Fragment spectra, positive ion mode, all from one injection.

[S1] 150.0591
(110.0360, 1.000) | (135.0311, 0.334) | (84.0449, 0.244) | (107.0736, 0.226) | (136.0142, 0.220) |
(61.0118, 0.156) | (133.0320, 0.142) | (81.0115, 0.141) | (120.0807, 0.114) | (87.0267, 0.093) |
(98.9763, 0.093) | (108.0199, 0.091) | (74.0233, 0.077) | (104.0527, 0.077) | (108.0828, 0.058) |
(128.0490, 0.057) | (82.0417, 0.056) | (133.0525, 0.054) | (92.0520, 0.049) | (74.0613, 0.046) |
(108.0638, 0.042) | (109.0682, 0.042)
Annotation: The ion is C5H12NO2S+. Much of the strong signal is not assigned to this ion. Elutes at 0.3 min.

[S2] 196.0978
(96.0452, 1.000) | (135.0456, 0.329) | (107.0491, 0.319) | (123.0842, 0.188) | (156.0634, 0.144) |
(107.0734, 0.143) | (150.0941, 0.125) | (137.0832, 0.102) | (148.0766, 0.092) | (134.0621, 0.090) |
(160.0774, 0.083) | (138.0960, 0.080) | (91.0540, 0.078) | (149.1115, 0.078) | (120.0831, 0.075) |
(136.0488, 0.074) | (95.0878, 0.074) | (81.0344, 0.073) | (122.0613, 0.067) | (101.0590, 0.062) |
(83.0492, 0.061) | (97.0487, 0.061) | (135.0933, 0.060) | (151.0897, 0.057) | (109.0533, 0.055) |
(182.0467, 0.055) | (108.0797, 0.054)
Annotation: C10H14NO3+; most likely C10H13NO3 as [M+H]+. No structure assigned. Elutes at 0.4 min.
Assigned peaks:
- 81.0344 C5H5O+ (C5H9NO2 lost)
- 83.0492 C5H7O+ (C5H7NO2 lost)
- 91.0540 C7H7+ (C3H7NO3 lost)
- 96.0452 C5H6NO+ (C5H8O2 lost)
- 107.0491 C7H7O+ (C3H7NO2 lost)
- 107.0734 C7H9N+•
- 122.0613 C7H8NO+ (C3H6O2 lost)
- 135.0456 C8H7O2+ (C2H7NO lost)
- 148.0766 C9H10NO+ (CH4O2 lost)
- 160.0774 C10H10NO+ (2 H2O lost)

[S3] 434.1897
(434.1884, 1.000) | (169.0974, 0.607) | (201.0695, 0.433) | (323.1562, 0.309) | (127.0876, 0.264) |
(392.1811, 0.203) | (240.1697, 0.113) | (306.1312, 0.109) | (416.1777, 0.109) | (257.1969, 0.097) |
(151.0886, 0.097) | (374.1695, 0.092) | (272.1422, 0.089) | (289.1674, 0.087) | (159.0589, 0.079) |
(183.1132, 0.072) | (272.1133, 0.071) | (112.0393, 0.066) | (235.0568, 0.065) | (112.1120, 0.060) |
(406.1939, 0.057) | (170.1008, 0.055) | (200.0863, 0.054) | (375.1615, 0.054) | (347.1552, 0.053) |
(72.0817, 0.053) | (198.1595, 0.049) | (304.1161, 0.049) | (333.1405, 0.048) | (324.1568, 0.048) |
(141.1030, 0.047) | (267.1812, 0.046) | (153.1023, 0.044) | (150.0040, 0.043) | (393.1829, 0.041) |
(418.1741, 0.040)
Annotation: C17H32N5O4S2+; most likely C17H31N5O4S2 as [M+H]+. No structure assigned. Elutes at 0.4 min.
Assigned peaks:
- 72.0817 C4H10N+
- 112.0393 C5H6NO2+
- 112.1120 C7H14N+
- 127.0876 C6H11N2O+
- 141.1030 C7H13N2O+
- 153.1023 C8H13N2O+
- 159.0589 C6H11N2OS+
- 169.0974 C8H13N2O2+
- 183.1132 C9H15N2O2+
- 200.0863 C8H14N3OS+
- 201.0695 C8H13N2O2S+
- 272.1422 C15H18N3O2+ (C2H14N2O2S2 lost)
- 304.1161 C12H22N3O2S2+ (C5H10N2O2 lost)
- 306.1312 C12H24N3O2S2+ (C5H8N2O2 lost)
- 323.1562 C15H23N4O2S+ (C2H9NO2S lost)
- 333.1405 C16H21N4O2S+ (CH11NO2S lost)
- 347.1552 C17H23N4O2S+ (H9NO2S lost)
- 374.1695 C15H28N5O2S2+ (C2H4O2 lost)
- 392.1811 C15H30N5O3S2+ (C2H2O lost)
- 406.1939 C16H32N5O3S2+ (CO lost)
- 434.1884 C17H32N5O4S2+ (precursor)

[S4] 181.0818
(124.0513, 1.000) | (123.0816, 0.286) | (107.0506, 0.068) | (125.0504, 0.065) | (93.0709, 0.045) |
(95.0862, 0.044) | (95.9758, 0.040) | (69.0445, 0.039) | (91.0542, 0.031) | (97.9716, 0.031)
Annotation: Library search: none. No confident formula. Elutes at 1.1 min.

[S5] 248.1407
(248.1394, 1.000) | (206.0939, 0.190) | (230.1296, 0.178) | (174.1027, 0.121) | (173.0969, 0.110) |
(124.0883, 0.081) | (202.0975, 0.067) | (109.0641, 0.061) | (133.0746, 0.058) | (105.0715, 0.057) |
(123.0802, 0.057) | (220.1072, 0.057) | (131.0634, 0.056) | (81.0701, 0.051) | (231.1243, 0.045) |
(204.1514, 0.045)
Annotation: Best ion formula, uncertain: C13H18N3O2+. Elutes at 1.3 min.
Assigned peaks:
- 81.0701 C6H9+ (C7H9N3O2 lost)
- 105.0715 C8H9+ (C5H9N3O2 lost)
- 109.0641 C5H7N3+•
- 124.0883 C6H10N3+ (C7H8O2 lost)
- 173.0969 C12H13O+ (CH5N3O lost)
- 174.1027 C10H12N3+ (C3H6O2 lost)
- 202.0975 C11H12N3O+ (C2H6O lost)
- 204.1514 C12H18N3+ (CO2 lost)
- 206.0939 C10H12N3O2+ (C3H6 lost)
- 230.1296 C13H16N3O+ (H2O lost)
- 248.1394 C13H18N3O2+ (precursor)

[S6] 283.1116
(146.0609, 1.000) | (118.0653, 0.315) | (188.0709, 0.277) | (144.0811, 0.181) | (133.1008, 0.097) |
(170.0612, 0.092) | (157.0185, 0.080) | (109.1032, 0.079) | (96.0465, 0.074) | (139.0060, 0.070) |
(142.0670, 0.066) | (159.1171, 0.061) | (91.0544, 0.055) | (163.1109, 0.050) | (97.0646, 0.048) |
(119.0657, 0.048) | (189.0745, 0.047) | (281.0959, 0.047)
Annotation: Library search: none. Candidate ion formulas, none certain: C13H19N2O3S+, score 0.49. Low-mass fragments fit 159.1171 C12H15+, 144.0811 C10H10N+, 118.0653 C8H8N+, 91.0544 C7H7+. Elutes at 2.8 min.

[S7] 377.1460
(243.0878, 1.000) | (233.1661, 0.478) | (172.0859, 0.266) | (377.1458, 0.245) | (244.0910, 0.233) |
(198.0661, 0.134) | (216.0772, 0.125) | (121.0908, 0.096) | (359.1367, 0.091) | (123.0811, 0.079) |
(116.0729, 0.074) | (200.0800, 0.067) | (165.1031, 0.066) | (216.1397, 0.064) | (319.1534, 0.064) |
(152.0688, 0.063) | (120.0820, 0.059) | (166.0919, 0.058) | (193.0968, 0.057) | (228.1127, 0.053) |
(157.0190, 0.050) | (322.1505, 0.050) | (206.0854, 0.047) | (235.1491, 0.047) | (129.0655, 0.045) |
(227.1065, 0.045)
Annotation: [M+H]+ of C17H20N4O6, probably Riboflavin, Cc1cc2nc3c(=O)[nH]c(=O)nc-3n(CC(O)C(O)C(O)CO)c2cc1C. Elutes at 3.3 min.
Assigned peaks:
- 120.0820 C8H10N+
- 165.1031 C9H13N2O+
- 198.0661 C11H8N3O+ (C6H13NO5 lost)
- 216.0772 C11H10N3O2+ (C6H11NO4 lost)
- 216.1397 C14H18NO+ (C3H3N3O5 lost)
- 233.1661 C14H21N2O+ (C3N2O5 lost)
- 359.1367 C17H19N4O5+ (H2O lost)
- 377.1458 C17H21N4O6+ (precursor)
Possible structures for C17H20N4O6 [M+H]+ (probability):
- Riboflavin, Cc1cc2nc3c(=O)[nH]c(=O)nc-3n(CC(O)C(O)C(O)CO)c2cc1C: 0.89
- none of these: 0.11

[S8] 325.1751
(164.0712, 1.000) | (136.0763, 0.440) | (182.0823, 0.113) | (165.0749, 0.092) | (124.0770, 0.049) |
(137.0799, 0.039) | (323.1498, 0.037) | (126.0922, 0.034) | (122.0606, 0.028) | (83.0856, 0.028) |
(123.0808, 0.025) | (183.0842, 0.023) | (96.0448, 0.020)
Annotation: Best ion formula, uncertain: C16H25N2O5+. This spectrum alone may not be enough to confirm it. Elutes at 3.7 min.
Assigned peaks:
- 124.0770 C7H10NO+
- 136.0763 C8H10NO+ (C8H15NO4 lost)
- 164.0712 C9H10NO2+ (C7H15NO3 lost)
- 182.0823 C9H12NO3+ (C7H13NO2 lost)

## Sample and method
Species named by the depositors: Homo sapiens
Mass spectrometer: maXis
Extract: ethanol
Method: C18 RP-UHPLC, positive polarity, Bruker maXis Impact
Study: CIAO C18-LC-MS/MS Positive Polarity
Keywords: fecal, plasma, food
